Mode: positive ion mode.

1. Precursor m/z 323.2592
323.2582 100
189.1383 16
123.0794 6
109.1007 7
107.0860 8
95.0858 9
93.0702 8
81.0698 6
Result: Main product ions: 95.0858 C7H11+, 93.0702 C7H9+. Ion formula probably C20H35O3+. Estimated probability 0.89. Retention time: 15.3 min.

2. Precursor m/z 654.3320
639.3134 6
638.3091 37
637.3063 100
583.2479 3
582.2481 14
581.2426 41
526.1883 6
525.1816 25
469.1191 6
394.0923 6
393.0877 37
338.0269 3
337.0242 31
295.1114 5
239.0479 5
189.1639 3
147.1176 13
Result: Neutral losses: NH3 to 637.3063. By mass alone: 147.1176 C11H15+. Tentative formulas, best first: C36H48NO10+ (score 0.24, explains 96%); C42H44N3O4+ (score 0.16, explains 100%). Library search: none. Retention time: 15.8 min.

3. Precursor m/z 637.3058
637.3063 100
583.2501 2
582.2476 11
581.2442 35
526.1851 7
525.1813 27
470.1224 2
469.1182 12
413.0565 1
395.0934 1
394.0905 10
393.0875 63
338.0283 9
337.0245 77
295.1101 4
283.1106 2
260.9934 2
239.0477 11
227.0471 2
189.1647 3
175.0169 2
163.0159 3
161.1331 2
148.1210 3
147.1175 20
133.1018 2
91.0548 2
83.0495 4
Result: Neutral losses: C4H8 to 581.2442. Fragment formulas: 581.2442 C29H43O8P2+, 393.0875 C15H23O8P2+. Ion formula probably C33H51O8P2+. Estimated probability 0.58. Retention time: 15.8 min.

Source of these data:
Source: Burkholderia
Instrument: impact
Strain: Burkholderia multivorans ATCC 17616
Time: 24 h
Extract: ethyl acetate
Medium: LB
Data set: Burkholderia trimethoprim LB
Tags: Burkholderia, Trimethoprim
MassIVE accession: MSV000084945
